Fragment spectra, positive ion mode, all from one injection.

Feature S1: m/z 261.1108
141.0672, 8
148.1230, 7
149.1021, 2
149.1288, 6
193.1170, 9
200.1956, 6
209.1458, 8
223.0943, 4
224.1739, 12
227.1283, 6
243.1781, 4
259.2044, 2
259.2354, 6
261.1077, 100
Ion formula probably C13H18NaO4+. A better scan would help confirm this. Eluted at 4.7 min.

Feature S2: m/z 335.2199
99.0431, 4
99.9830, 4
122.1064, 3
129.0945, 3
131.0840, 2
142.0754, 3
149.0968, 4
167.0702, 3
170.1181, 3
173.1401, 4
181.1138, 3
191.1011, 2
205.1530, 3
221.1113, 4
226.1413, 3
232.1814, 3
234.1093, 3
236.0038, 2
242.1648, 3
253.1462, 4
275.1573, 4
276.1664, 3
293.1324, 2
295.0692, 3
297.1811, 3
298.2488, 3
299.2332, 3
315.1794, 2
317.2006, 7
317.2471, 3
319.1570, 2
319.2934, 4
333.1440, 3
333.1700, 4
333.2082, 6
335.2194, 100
The ion is C20H31O4+. A better scan would help confirm this. Eluted at 4.7 min.

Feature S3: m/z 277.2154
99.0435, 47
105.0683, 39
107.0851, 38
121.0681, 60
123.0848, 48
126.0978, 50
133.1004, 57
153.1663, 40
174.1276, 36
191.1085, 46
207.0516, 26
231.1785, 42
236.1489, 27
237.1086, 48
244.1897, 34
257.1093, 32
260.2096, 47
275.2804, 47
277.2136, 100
Ion formula probably C18H29O2+. A better scan would help confirm this. Eluted at 4.7 min.

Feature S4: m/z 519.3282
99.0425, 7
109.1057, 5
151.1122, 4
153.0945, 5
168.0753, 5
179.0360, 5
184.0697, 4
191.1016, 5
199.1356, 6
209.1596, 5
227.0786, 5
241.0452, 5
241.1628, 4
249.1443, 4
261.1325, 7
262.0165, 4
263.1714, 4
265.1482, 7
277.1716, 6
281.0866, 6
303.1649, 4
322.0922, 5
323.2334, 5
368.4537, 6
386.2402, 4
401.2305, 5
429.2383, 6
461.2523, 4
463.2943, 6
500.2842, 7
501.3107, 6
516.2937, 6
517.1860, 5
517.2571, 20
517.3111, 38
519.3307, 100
Ion formula probably C28H48NaO7+. A better scan would help confirm this. Eluted at 4.8 min.

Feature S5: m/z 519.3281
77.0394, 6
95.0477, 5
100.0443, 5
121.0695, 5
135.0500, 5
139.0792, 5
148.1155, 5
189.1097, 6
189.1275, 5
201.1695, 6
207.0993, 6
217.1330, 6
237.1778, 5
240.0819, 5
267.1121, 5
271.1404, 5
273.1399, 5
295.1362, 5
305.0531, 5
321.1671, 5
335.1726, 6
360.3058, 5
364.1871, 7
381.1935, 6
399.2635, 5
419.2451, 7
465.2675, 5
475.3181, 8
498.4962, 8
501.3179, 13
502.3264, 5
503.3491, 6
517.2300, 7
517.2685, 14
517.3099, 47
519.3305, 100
Ion formula probably C28H48NaO7+. A better scan would help confirm this. Eluted at 4.8 min.

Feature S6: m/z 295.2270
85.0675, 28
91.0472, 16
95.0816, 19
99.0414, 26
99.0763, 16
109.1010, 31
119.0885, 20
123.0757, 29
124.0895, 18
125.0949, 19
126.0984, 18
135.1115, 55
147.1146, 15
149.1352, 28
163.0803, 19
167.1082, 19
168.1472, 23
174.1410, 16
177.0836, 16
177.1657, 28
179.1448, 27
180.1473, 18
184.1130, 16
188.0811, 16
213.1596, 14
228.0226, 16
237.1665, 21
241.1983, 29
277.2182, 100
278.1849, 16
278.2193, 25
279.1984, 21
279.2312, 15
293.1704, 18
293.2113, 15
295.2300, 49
Ion formula probably C18H31O3+. Much of the strong signal is not assigned to this ion. Eluted at 4.8 min.

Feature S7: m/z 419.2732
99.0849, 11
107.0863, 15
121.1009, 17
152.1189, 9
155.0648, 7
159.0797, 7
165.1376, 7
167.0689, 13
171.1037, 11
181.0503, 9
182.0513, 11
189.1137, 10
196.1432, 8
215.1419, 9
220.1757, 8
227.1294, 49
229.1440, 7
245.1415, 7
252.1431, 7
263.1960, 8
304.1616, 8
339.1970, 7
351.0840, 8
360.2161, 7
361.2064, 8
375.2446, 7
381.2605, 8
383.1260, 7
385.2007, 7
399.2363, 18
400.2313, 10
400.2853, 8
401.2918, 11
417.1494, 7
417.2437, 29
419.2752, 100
Low-mass fragments fit 121.1009 C9H13+, 107.0863 C8H11+. Formula: undetermined. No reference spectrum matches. Eluted at 4.7 min.

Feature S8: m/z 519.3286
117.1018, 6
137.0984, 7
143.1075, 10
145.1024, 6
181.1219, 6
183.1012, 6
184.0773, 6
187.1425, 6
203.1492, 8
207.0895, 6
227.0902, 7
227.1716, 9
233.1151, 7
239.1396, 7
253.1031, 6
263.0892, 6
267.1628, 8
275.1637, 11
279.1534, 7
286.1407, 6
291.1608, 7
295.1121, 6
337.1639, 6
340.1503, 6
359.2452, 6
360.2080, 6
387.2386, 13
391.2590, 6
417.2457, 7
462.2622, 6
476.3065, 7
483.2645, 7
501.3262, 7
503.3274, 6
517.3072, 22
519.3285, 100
Ion formula probably C28H48NaO7+. A better scan would help confirm this. Eluted at 4.7 min.

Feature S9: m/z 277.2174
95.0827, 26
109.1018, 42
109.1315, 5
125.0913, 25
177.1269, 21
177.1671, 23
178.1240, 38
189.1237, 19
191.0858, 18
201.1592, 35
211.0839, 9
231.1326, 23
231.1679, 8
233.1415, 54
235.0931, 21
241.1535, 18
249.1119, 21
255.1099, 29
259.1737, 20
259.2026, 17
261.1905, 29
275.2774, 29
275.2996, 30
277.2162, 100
Ion formula probably C18H29O2+. A better scan would help confirm this. Much of the strong signal is not assigned to this ion. Eluted at 4.8 min.

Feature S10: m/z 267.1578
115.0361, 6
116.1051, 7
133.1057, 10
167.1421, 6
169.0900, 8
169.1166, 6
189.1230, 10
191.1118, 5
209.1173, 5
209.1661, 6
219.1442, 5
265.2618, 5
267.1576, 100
Ion formula probably C13H24NaO4+. A better scan would help confirm this. Eluted at 4.7 min.

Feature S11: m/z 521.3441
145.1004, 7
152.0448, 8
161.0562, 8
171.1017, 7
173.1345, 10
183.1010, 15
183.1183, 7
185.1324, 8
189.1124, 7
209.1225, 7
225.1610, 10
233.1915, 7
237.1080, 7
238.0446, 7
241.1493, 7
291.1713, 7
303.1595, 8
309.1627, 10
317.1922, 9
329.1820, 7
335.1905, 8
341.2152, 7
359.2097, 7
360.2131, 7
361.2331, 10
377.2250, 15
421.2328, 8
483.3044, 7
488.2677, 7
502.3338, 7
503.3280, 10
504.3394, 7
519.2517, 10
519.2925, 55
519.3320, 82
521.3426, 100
Ion formula probably C28H50NaO7+. Eluted at 4.7 min.

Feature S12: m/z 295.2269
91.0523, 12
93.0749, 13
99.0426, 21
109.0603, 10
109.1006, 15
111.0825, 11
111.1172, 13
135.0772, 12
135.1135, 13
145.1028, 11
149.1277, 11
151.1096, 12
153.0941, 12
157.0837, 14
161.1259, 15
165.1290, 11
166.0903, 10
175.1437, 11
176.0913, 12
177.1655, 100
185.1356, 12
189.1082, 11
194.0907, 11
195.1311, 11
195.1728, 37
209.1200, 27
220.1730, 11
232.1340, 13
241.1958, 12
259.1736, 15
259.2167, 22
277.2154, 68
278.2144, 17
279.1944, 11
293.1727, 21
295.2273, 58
Ion formula probably C18H31O3+. Eluted at 4.7 min.

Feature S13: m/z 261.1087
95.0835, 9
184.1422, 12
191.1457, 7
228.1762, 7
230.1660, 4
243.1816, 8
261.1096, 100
Ion formula probably C13H18NaO4+. A better scan would help confirm this. Eluted at 4.7 min.

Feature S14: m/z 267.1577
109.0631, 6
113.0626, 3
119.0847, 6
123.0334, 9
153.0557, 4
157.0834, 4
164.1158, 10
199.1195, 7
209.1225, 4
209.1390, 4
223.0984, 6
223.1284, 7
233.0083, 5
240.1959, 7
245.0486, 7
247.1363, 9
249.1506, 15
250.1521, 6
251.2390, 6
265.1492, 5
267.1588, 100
The ion is C15H23O4+. A better scan would help confirm this. Eluted at 4.8 min.

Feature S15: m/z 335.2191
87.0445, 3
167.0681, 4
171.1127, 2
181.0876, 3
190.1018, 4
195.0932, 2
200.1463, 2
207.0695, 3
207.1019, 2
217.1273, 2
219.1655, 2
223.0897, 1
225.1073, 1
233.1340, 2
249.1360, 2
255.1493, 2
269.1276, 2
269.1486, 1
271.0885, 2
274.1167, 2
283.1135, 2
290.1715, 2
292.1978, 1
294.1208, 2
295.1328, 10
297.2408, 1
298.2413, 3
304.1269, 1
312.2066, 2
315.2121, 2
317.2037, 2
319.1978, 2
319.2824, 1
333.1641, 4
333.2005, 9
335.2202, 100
Ion formula probably C20H31O4+. A better scan would help confirm this. Eluted at 4.7 min.

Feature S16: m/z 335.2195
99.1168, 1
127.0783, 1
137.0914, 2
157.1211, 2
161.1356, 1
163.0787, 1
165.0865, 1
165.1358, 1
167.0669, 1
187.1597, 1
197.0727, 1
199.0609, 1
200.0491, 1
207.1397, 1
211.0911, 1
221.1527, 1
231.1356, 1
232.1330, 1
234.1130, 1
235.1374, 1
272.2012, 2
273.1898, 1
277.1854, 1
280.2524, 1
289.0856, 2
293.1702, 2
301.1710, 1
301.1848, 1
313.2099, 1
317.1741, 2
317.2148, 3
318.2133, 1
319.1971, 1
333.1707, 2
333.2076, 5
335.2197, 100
The ion is C20H31O4+. A better scan would help confirm this. Eluted at 4.7 min.

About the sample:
Instrument: maXis
Run type: blank
Study: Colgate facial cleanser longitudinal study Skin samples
